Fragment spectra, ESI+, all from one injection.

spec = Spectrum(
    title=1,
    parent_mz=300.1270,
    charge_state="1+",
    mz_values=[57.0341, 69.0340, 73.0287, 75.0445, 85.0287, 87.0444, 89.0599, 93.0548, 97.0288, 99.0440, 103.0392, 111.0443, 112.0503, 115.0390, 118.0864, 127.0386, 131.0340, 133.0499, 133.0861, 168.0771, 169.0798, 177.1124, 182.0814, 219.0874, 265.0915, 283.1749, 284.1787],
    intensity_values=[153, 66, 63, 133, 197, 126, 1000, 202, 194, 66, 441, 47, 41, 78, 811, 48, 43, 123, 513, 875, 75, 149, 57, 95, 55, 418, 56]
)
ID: Ion formula probably C10H22NO9+. This scan alone may not settle the call. Elutes at 21 s.
Assigned peaks: 57.0341 C3H5O+; 69.0340 C4H5O+; 73.0287 C3H5O2+; 75.0445 C3H7O2+; 85.0287 C4H5O2+; 87.0444 C4H7O2+; 89.0599 C4H9O2+; 93.0548 C3H9O3+; 97.0288 C5H5O2+; 99.0440 C5H7O2+; 103.0392 C4H7O3+; 111.0443 C6H7O2+; 115.0390 C5H7O3+; 127.0386 C6H7O3+; 131.0340 C5H7O4+; 133.0499 C5H9O4+; 133.0861 C6H13O3+; 168.0771 C9H12O3+•; 177.1124 C8H17O4+; 182.0814 C9H12NO3+; 219.0874 C9H15O6+ (CH7NO3 lost); 265.0915 C10H17O8+ (H2O + NH3 lost)

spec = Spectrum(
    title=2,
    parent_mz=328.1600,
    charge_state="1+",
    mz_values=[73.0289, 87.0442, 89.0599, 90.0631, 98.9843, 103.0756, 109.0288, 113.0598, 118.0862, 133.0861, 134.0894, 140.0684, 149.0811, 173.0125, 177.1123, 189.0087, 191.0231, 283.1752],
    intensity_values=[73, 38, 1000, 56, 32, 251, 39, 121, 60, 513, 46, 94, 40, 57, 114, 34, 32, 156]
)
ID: Small ions: 118.0862 C5H12NO2+, 89.0599 C4H9O2+, 73.0289 C3H5O2+. Possible markers: 89.0599 (polyethylene glycol unit). Ranked ion formulas (unconfirmed): C12H26NO9+ (score 0.38, explains 67%). Elutes at 30 s.

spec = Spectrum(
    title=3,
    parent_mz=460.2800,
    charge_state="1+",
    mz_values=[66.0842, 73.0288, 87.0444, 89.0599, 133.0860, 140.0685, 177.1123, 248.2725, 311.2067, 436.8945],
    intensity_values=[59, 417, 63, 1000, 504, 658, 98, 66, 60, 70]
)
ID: Ion formula probably C20H43O11+. The selected precursor is its M+1 isotope peak. Elutes at 46 s.

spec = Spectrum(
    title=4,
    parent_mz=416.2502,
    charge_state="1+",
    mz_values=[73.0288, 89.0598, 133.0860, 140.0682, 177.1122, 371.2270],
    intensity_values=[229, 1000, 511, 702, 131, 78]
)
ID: Likely formula C17H34O10 ([M+NH4]+, ion C17H38NO10+). Likely class: Carboxylic acids and derivatives. Elutes at 58 s.
Assigned peaks: 73.0288 C3H5O2+; 89.0598 C4H9O2+; 133.0860 C6H13O3+; 177.1122 C8H17O4+; 371.2270 C16H35O9+ (CH3NO lost)
Chance of each structure for C17H34O10 [M+NH4]+: O=COCCOCCOCCOCCOCCOCCOCCOCCO (in silico) 0.21; other 0.79

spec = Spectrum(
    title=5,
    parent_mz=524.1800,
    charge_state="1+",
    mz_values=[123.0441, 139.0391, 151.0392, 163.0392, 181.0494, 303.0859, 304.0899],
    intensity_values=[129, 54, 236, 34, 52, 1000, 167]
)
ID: Likely formula C24H26O12 ([M+NH4]+, ion C24H30NO12+). Elutes at 90 s.
Assigned peaks: 123.0441 C7H7O2+; 139.0391 C7H7O3+; 151.0392 C8H7O3+; 181.0494 C9H9O4+; 303.0859 C16H15O6+

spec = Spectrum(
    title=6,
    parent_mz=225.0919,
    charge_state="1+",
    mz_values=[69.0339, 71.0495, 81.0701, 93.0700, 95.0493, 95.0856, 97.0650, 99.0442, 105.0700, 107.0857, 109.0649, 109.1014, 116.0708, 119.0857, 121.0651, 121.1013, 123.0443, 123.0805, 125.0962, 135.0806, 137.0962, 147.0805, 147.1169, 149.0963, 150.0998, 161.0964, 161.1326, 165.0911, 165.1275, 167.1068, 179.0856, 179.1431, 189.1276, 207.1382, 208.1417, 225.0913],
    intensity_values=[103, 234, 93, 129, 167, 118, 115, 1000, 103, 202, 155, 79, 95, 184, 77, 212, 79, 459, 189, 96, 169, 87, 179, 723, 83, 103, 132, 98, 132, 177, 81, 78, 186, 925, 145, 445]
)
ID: Ion formula probably C15H13O2+. May be an in-source fragment. Elutes at 124 s.

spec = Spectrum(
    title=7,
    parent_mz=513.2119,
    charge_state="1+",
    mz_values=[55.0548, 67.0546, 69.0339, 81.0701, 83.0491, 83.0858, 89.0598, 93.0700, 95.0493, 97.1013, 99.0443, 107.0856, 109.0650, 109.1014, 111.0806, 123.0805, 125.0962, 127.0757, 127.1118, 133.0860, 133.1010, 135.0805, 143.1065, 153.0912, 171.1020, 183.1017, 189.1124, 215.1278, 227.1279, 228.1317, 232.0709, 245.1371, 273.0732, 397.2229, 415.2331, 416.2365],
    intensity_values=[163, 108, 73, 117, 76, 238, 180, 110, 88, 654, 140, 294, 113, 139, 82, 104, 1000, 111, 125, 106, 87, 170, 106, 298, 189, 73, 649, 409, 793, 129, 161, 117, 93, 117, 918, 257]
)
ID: Tentatively the lipid PA 18:2;O4 (C21H37O12P, [M+H]+). Elutes at 161 s.
Assigned peaks: 55.0548 C4H7+; 67.0546 C5H7+; 69.0339 C4H5O+; 81.0701 C6H9+; 83.0491 C5H7O+; 83.0858 C6H11+; 89.0598 C4H9O2+; 93.0700 C7H9+; 95.0493 C6H7O+; 97.1013 C7H13+; 99.0443 C5H7O2+; 107.0856 C8H11+; 109.0650 C7H9O+; 109.1014 C8H13+; 111.0806 C7H11O+; 123.0805 C8H11O+; 125.0962 C8H13O+; 127.0757 C7H11O2+; 127.1118 C8H15O+; 133.0860 C6H13O3+; 133.1010 C10H13+; 135.0805 C9H11O+; 143.1065 C8H15O2+; 153.0912 C9H13O2+; 171.1020 C9H15O3+; 183.1017 C10H15O3+; 189.1124 C9H17O4+; 215.1278 C11H19O4+; 227.1279 C12H19O4+; 245.1371 C12H21O5+; 273.0732 C8H18O8P+; 415.2331 C21H35O8+ (H3PO4 lost)

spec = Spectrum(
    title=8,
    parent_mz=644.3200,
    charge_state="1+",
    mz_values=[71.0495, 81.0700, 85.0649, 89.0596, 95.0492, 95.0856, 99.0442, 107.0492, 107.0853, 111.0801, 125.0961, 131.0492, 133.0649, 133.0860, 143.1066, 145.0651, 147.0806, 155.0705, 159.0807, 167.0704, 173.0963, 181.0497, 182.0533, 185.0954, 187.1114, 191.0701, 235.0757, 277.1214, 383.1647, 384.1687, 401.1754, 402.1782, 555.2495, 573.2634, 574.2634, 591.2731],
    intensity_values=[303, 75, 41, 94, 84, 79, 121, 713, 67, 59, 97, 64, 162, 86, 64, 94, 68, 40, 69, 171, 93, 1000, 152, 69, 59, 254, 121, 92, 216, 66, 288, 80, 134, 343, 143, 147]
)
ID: Small ions: 107.0853 C8H11+, 95.0856 C7H11+, 89.0596 C4H9O2+, 81.0700 C6H9+. Elutes at 175 s.

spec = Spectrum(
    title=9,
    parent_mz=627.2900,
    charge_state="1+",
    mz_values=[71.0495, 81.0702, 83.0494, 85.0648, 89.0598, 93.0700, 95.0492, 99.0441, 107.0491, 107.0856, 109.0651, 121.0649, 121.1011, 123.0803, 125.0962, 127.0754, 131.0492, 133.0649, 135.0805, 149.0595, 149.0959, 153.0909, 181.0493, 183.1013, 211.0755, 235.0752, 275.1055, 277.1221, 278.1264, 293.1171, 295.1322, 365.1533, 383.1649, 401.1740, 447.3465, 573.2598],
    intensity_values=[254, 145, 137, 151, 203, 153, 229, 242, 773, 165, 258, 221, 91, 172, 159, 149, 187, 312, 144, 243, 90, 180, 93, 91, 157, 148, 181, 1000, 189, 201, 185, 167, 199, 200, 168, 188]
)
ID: Losses from the precursor: 3 H2O to 573.2598. Small ions: 121.1011 C9H13+, 107.0856 C8H11+, 93.0700 C7H9+, 89.0598 C4H9O2+, 81.0702 C6H9+. Possible markers: 89.0598 (polyethylene glycol unit). Elutes at 175 s.

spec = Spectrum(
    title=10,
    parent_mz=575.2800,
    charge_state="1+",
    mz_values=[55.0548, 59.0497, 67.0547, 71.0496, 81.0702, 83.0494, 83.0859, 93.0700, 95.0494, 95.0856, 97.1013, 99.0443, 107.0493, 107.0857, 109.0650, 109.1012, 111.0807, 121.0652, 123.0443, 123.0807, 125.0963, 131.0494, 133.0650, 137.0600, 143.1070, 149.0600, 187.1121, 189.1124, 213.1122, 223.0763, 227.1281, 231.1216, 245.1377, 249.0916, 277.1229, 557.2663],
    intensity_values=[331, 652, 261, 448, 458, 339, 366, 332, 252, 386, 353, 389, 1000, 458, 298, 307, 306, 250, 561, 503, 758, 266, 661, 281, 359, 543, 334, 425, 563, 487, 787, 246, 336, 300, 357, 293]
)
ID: Ranked ion formulas (unconfirmed): C38H39O5+ (score 0.50, explains 100%); C26H43N2O12+ (score 0.29, explains 100%). Top candidate: [M+H]+ of C38H38O5. Under C38H39O5+: fragments: 557.2663 C38H37O4+, 277.1229 C19H17O2+, 249.0916 C17H13O2+, 245.1377 C12H21O5+, 231.1216 C11H19O5+, 227.1281 C12H19O4+, 223.0763 C15H11O2+, 213.1122 C11H17O4+, 189.1124 C9H17O4+, 187.1121 C13H15O+, 149.0600 C9H9O2+, 143.1070 C8H15O2+, 137.0600 C8H9O2+, 133.0650 C9H9O+, 131.0494 C9H7O+, 125.0963 C8H13O+, 123.0807 C8H11O+, 123.0443 C7H7O2+, 121.0652 C8H9O+, 111.0807 C7H11O+, 109.1012 C8H13+, 109.0650 C7H9O+, 107.0857 C8H11+, 107.0493 C7H7O+, 99.0443 C5H7O2+, 97.1013 C7H13+, 95.0856 C7H11+, 95.0494 C6H7O+, 93.0700 C7H9+, 83.0859 C6H11+, 83.0494 C5H7O+, 81.0702 C6H9+, 71.0496 C4H7O+, 67.0547 C5H7+, 59.0497 C3H7O+, 55.0548 C4H7+. Elutes at 211 s.

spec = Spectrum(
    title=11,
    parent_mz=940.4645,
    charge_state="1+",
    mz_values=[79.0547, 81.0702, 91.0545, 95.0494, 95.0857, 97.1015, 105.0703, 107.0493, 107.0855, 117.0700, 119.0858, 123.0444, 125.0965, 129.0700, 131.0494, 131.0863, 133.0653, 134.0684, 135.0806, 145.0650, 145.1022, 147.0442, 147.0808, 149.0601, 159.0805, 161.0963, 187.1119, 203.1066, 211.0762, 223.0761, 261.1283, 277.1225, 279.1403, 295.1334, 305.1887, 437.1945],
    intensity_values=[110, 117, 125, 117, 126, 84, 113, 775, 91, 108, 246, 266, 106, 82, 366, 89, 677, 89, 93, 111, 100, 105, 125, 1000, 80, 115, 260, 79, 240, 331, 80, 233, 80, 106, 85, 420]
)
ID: Small ions: 145.1022 C11H13+, 131.0863 C10H11+, 129.0700 C10H9+, 119.0858 C9H11+, 117.0700 C9H9+, 107.0855 C8H11+, 105.0703 C8H9+, 97.1015 C7H13+, 95.0857 C7H11+, 91.0545 C7H7+, 81.0702 C6H9+, 79.0547 C6H7+. Elutes at 220 s.

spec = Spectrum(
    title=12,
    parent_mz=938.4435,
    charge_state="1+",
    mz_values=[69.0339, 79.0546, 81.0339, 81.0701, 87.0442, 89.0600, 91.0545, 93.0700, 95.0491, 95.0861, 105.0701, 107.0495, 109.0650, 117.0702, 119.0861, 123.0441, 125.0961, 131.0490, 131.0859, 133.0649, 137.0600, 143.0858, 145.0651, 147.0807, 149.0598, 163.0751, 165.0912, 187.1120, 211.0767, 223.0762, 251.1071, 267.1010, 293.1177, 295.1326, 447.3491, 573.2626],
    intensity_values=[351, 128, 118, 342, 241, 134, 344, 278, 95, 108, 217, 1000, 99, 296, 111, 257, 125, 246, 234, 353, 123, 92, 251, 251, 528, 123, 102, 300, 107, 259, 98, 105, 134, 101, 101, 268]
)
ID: Small ions: 143.0858 C11H11+, 131.0859 C10H11+, 119.0861 C9H11+, 117.0702 C9H9+, 105.0701 C8H9+, 95.0861 C7H11+, 93.0700 C7H9+, 91.0545 C7H7+, 89.0600 C4H9O2+, 87.0442 C4H7O2+, 81.0701 C6H9+, 79.0546 C6H7+. Possible markers: 91.0545 (benzyl or tropylium). Elutes at 227 s.

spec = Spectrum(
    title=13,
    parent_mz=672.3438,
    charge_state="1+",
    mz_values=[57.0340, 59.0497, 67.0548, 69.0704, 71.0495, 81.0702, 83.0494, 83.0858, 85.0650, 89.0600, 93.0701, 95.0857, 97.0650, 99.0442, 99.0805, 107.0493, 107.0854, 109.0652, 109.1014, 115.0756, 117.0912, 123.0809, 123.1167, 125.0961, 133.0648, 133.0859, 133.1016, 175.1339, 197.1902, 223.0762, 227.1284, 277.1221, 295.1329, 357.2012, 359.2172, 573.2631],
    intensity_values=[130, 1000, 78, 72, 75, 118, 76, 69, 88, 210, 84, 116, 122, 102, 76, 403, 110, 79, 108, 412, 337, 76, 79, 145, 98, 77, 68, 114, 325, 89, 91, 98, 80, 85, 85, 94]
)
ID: Small ions: 133.1016 C10H13+, 123.1167 C9H15+, 109.1014 C8H13+, 107.0854 C8H11+, 95.0857 C7H11+, 93.0701 C7H9+, 89.0600 C4H9O2+, 83.0858 C6H11+, 81.0702 C6H9+, 69.0704 C5H9+, 67.0548 C5H7+, 59.0497 C3H7O+, 57.0340 C3H5O+. Possible markers: 89.0600 (polyethylene glycol unit). Ranked ion formulas (unconfirmed): C29H54NO16+ (score 0.15, explains 100%). Elutes at 228 s.

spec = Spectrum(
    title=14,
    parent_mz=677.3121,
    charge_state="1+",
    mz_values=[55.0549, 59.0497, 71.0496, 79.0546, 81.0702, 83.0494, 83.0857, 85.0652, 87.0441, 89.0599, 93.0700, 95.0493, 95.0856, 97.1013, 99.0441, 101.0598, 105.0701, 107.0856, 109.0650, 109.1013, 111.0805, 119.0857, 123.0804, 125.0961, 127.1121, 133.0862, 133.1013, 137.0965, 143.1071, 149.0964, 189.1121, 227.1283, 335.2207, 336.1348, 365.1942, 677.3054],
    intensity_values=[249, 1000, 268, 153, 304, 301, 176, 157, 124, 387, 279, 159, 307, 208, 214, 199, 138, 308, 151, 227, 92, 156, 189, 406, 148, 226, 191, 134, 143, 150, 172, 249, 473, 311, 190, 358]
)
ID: Small ions: 133.1013 C10H13+, 119.0857 C9H11+, 109.1013 C8H13+, 107.0856 C8H11+, 105.0701 C8H9+, 97.1013 C7H13+, 95.0856 C7H11+, 93.0700 C7H9+, 89.0599 C4H9O2+, 87.0441 C4H7O2+, 83.0857 C6H11+, 81.0702 C6H9+, 79.0546 C6H7+, 59.0497 C3H7O+, 55.0549 C4H7+. Possible markers: 89.0599 (polyethylene glycol unit). Elutes at 228 s.

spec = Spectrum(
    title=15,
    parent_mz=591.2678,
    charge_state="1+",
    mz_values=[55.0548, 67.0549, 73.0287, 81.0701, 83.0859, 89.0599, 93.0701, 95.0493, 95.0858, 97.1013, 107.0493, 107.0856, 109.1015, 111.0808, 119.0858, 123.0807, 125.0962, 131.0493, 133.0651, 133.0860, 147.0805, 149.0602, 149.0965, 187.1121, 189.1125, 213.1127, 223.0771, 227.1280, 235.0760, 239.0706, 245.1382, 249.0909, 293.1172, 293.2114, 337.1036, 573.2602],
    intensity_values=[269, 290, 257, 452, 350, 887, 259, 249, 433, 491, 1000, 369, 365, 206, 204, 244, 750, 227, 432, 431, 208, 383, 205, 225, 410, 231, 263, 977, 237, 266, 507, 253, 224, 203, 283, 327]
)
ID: Losses from the precursor: H2O to 573.2602. Small ions: 119.0858 C9H11+, 109.1015 C8H13+, 107.0856 C8H11+, 97.1013 C7H13+, 95.0858 C7H11+, 93.0701 C7H9+, 89.0599 C4H9O2+, 83.0859 C6H11+, 81.0701 C6H9+, 73.0287 C3H5O2+, 67.0549 C5H7+, 55.0548 C4H7+. Possible markers: 89.0599 (polyethylene glycol unit). Elutes at 230 s.

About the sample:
Source: Homo sapiens
Acquired on: Q Exactive
Material: feces
Method: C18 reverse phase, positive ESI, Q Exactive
Extract: ethanol-water (9:1)
Tags: SEED, untargeted metabolomics, fecal
Accession: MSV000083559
